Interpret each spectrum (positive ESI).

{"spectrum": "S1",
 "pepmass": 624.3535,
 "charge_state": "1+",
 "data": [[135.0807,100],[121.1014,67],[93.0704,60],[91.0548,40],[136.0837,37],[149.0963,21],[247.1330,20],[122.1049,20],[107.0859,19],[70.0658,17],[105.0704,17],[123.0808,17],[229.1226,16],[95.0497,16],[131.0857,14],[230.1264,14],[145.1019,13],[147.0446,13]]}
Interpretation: By mass alone: 149.0963 C10H13O+, 145.1019 C11H13+, 135.0807 C9H11O+, 131.0857 C10H11+, 123.0808 C8H11O+, 121.1014 C9H13+, 107.0859 C8H11+, 105.0704 C8H9+, 95.0497 C6H7O+, 93.0704 C7H9+, 91.0548 C7H7+, 70.0658 C4H8N+. Often a marker: 91.0548 (benzyl or tropylium), 70.0658 (proline immonium); isomers are possible. Formula: undetermined. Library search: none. Observed at 646 s.

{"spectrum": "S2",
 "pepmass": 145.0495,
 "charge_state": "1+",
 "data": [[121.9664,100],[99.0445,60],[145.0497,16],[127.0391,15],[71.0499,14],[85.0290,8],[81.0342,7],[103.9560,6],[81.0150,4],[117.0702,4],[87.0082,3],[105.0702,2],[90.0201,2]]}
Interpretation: Composition C6H9O4+; not identified further. Observed at 647 s.

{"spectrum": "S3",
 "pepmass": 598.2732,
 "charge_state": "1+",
 "data": [[598.2745,100,"precursor"],[291.1315,68,"C13H20N2NaO4+"],[335.1216,37,"C14H20N2NaO6+"],[305.1472,28,"C14H22N2NaO4+"],[286.1413,25],[349.1367,18,"C15H22N2NaO6+"],[122.0602,13,"C7H8NO+"],[554.3112,12],[272.1266,11,"C14H19NNaO3+"],[485.2266,9,"C24H34N2NaO7+"],[140.0710,9,"C7H10NO2+"],[70.0659,7,"C4H8N+"],[222.0744,7,"C9H13NNaO4+"],[86.0973,7,"C5H12N+"],[291.1628,4],[124.0400,4,"C6H6NO2+"],[313.1428,3],[120.0816,3,"C8H10N+"]]}
Interpretation: Ion formula probably C29H41N3NaO9+. Observed at 648 s.

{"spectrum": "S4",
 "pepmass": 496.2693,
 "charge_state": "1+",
 "data": [[123.0806,100,"C8H11O+"],[121.1013,56,"C9H13+"],[93.0703,30,"C7H9+"],[91.0547,28,"C7H7+"],[168.1019,27,"C9H14NO2+"],[95.0496,15,"C6H7O+"],[119.0493,12,"C8H7O+"],[105.0702,12,"C8H9+"],[147.1168,9,"C11H15+"],[137.0597,9,"C8H9O2+"],[145.1011,9,"C11H13+"],[119.0857,8,"C9H11+"],[79.0548,8,"C6H7+"],[95.0860,8,"C7H11+"],[147.0440,8,"C9H7O2+"],[133.1012,8,"C10H13+"],[131.0856,8,"C10H11+"],[149.0960,7,"C10H13O+"]]}
Interpretation: Ion formula probably C29H38NO6+. Observed at 649 s.

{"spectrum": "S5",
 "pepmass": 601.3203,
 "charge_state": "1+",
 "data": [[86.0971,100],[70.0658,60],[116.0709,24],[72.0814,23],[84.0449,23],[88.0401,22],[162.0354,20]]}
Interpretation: By mass alone: 116.0709 C5H10NO2+, 88.0401 C3H6NO2+, 86.0971 C5H12N+, 84.0449 C4H6NO+, 72.0814 C4H10N+, 70.0658 C4H8N+. Often a marker: 86.0971 (leucine or isoleucine immonium), 84.0449 (glutamate or glutamine fragment), 70.0658 (proline immonium); isomers are possible. Formula: undetermined. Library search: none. Observed at 652 s.

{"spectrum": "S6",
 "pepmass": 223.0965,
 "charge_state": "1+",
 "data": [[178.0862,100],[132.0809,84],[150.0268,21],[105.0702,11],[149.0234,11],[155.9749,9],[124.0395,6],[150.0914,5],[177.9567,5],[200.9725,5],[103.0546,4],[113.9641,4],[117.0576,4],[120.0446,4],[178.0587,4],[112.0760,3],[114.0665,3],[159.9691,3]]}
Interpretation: Composition C12H15O4+; not identified further. A better scan would help confirm this. Much of the strong signal is not assigned to this ion. Observed at 653 s.

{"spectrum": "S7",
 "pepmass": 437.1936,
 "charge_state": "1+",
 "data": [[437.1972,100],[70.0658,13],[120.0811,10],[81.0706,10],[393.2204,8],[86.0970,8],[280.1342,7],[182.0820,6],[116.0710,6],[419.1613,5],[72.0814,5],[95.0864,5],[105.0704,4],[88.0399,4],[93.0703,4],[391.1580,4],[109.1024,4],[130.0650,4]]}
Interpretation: By mass alone: 130.0650 C9H8N+, 120.0811 C8H10N+, 116.0710 C5H10NO2+, 105.0704 C8H9+, 93.0703 C7H9+, 88.0399 C3H6NO2+, 86.0970 C5H12N+, 81.0706 C6H9+, 72.0814 C4H10N+, 70.0658 C4H8N+. Often a marker: 130.0650 (indole methylene), 120.0811 (phenylalanine immonium), 86.0970 (leucine or isoleucine immonium); isomers are possible. Formula: undetermined. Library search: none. Observed at 656 s.

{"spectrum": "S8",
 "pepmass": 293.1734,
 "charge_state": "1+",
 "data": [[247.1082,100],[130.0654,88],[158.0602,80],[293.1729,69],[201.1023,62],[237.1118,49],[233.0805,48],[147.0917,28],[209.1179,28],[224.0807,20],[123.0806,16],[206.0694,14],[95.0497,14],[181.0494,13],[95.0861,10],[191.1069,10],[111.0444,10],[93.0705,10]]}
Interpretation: Mass differences fit C4H8 to 237.1118. By mass alone: 147.0917 C9H11N2+, 130.0654 C9H8N+, 123.0806 C8H11O+, 111.0444 C6H7O2+, 95.0861 C7H11+, 95.0497 C6H7O+, 93.0705 C7H9+. Often a marker: 130.0654 (indole methylene); isomers are possible. Formula: undetermined. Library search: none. Observed at 657 s.

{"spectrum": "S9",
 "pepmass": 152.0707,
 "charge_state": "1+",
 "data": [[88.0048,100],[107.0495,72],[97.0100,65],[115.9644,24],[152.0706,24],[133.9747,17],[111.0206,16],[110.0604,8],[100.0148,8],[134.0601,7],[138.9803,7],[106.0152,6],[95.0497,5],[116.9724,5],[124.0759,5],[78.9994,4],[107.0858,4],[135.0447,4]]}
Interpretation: Ion formula probably C8H10NO2+. Much of the strong signal is not assigned to this ion. Observed at 657 s.

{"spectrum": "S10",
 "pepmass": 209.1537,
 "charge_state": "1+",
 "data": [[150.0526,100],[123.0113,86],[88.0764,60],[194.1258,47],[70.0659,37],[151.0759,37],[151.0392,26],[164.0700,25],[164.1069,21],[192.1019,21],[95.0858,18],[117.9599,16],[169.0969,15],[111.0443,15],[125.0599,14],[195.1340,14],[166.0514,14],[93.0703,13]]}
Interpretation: By mass alone: 164.1069 C10H14NO+, 151.0759 C9H11O2+, 125.0599 C7H9O2+, 111.0443 C6H7O2+, 95.0858 C7H11+, 93.0703 C7H9+. Formula: undetermined. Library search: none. Observed at 660 s.

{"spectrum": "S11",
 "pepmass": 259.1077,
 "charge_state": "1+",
 "data": [[259.1074,100,"precursor"],[103.0547,62,"C8H7+"],[111.0556,54,"C5H7N2O+"],[131.0493,42,"C9H7O+"],[107.0495,31,"C7H7O+"],[79.0549,17,"C6H7+"],[149.0597,6,"C9H9O2+"],[105.0701,6,"C8H9+"],[86.0968,5],[91.0546,5,"C7H7+"],[93.0451,4,"C5H5N2+"],[70.0658,4,"C4H8N+"],[84.0448,4,"C4H6NO+"],[120.0808,4,"C8H10N+"],[81.0702,3,"C6H9+"],[145.1007,3,"C11H13+"],[119.0855,3,"C9H11+"],[199.0742,2]]}
Interpretation: C14H15N2O3+; most likely C14H14N2O3 as [M+H]+. No structure assigned. Observed at 660 s.

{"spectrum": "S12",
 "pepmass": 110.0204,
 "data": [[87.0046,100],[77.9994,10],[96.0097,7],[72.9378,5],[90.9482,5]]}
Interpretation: Likely magnesium adduct ion: MgC2H4N3O+. A better scan would help confirm this. Observed at 666 s.

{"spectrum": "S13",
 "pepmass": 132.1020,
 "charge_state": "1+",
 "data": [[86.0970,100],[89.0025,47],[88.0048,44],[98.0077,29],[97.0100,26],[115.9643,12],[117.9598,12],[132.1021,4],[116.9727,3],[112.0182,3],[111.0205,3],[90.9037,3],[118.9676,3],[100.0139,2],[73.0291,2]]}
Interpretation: C6H14NO2+; most likely C6H13NO2 as [M+H]+. No structure assigned. Much of the strong signal is not assigned to this ion. Observed at 667 s.

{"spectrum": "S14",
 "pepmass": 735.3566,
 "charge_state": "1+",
 "data": [[98.9846,100,"H4O4P+"],[335.0737,54,"C9H20O11P+"],[261.0368,30,"C6H14O9P+"],[173.0211,25,"C3H10O6P+"],[109.0287,19,"C6H5O2+"],[81.0341,13,"C5H5O+"],[127.0391,7,"C6H7O3+"],[163.0602,6,"C6H11O5+"],[383.2779,4],[95.0860,3],[97.0289,3],[85.0288,3],[99.0446,3],[116.9948,2],[145.0493,2]]}
Interpretation: Ion formula probably C31H60O17P+. Likely class: Glycerophospholipids. Observed at 667 s.

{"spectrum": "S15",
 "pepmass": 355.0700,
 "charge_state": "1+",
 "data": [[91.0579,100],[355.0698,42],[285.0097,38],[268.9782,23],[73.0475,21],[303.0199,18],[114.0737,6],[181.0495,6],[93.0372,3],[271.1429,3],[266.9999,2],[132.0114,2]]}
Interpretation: Reads as siloxane background ion. Observed at 668 s.

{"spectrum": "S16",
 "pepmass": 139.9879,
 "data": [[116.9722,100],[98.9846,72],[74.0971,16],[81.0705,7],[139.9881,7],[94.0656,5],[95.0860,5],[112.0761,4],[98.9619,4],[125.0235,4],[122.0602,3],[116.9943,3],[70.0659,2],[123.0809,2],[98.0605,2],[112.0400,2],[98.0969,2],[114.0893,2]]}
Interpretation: Reads as inorganic or metal-containing ion. Observed at 668 s.

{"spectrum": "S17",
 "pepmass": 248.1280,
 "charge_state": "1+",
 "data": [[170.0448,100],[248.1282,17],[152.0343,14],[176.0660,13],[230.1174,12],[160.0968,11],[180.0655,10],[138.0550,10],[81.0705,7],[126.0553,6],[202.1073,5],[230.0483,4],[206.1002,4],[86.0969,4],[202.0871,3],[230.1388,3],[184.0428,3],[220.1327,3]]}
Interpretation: Composition C14H18NO3+; not identified further. Much of the strong signal is not assigned to this ion. Observed at 669 s.

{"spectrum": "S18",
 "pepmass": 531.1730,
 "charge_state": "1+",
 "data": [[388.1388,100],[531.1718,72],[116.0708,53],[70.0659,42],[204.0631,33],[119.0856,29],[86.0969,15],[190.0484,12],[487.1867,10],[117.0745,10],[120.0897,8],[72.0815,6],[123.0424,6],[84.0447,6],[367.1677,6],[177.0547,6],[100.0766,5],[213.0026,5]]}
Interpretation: By mass alone: 119.0856 C9H11+, 116.0708 C5H10NO2+, 86.0969 C5H12N+, 84.0447 C4H6NO+, 72.0815 C4H10N+. Formula: undetermined. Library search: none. Observed at 670 s.

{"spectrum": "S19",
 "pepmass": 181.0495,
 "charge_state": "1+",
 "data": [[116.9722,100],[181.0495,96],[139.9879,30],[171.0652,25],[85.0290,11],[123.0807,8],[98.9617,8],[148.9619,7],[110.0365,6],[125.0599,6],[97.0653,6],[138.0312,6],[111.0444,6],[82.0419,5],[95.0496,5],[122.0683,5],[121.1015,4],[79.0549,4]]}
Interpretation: Composition C9H9O4+; not identified further. Much of the strong signal is not assigned to this ion. Observed at 670 s.

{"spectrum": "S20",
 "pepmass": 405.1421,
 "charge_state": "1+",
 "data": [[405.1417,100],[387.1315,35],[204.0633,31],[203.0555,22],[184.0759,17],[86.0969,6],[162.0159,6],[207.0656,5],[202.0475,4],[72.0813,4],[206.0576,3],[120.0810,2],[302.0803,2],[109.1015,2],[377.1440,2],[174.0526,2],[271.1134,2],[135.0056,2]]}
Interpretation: Mass differences fit H2O to 387.1315. By mass alone: 120.0810 C8H10N+, 109.1015 C8H13+, 86.0969 C5H12N+, 72.0813 C4H10N+. Formula candidates: C21H22N2NaO5+ (89% of fragment height); C16H26N2O8P+ (94% of fragment height). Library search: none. Observed at 675 s.

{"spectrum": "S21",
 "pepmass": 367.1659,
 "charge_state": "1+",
 "data": [[367.1655,100,"precursor"],[160.0757,24,"C10H10NO+"],[182.0813,13,"C9H12NO3+"],[349.1535,12],[226.1229,10,"C15H16NO+"],[138.0185,8,"C6H4NO3+"],[307.1446,6,"C19H19N2O2+"],[266.1185,6,"C17H16NO2+"],[325.1555,5,"C19H21N2O3+"],[321.1898,5],[190.0860,5,"C11H12NO2+"],[156.0284,4],[148.0756,4,"C9H10NO+"],[184.0756,4,"C12H10NO+"],[350.1389,4,"C21H20NO4+"],[235.1157,3],[243.1068,3],[242.1031,3]]}
Interpretation: C21H23N2O4+; most likely C21H22N2O4 as [M+H]+. No structure assigned. Observed at 675 s.
Chance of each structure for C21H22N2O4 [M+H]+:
- Speradine a, CC(=O)C1=C(O)C2C3C4C(=O)N(C)c5cccc(c54)CC3C(C)(C)N2C1=O, p=23%
- not listed, p=77%

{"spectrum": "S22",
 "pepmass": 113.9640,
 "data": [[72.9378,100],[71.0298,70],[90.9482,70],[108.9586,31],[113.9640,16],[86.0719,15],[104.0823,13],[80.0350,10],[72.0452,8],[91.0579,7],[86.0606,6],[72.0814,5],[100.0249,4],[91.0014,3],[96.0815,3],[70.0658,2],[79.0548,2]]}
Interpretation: Likely iron adduct ion: FeC2H4NO+. Observed at 675 s.

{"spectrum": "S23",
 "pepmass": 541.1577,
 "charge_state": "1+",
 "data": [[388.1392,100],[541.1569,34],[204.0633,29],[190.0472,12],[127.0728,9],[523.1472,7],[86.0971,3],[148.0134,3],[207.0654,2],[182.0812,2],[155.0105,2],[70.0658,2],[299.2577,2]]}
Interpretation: Formula candidates: C28H26N2NaO8+ (94% of fragment height). If right, neutral C28H26N2O8, [M+Na]+. If C28H26N2NaO8+: fragments: 523.1472 C28H24N2NaO7+, 388.1392 C20H22NO7+, 204.0633 C9H11NNaO3+, 190.0472 C8H9NNaO3+, 127.0728 C5H12NaO2+. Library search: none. Observed at 677 s.

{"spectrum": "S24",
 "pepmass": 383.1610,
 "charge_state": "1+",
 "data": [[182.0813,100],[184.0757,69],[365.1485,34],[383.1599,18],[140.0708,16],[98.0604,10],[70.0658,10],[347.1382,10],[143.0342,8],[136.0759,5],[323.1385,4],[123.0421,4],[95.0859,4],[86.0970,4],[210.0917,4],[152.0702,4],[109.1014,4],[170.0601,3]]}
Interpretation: By mass alone: 143.0342 C6H7O4+, 140.0708 C7H10NO2+, 98.0604 C5H8NO+, 70.0658 C4H8N+. Formula: undetermined. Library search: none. Observed at 677 s.

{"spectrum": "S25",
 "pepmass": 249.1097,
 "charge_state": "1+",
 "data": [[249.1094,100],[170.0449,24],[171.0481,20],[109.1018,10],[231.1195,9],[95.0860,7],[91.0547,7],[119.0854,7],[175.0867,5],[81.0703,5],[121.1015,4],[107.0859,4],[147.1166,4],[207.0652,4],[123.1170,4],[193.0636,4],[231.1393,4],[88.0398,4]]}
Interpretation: By mass alone: 147.1166 C11H15+, 123.1170 C9H15+, 121.1015 C9H13+, 119.0854 C9H11+, 109.1018 C8H13+, 107.0859 C8H11+, 95.0860 C7H11+, 91.0547 C7H7+, 88.0398 C3H6NO2+, 81.0703 C6H9+. Often a marker: 91.0547 (benzyl or tropylium); isomers are possible. Formula: undetermined. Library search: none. Observed at 678 s.

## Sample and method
Organism: Streptomyces cattleya
MS platform: Q Exactive
Genotype: wild type
Extract: PBS
Medium: R5A
Study: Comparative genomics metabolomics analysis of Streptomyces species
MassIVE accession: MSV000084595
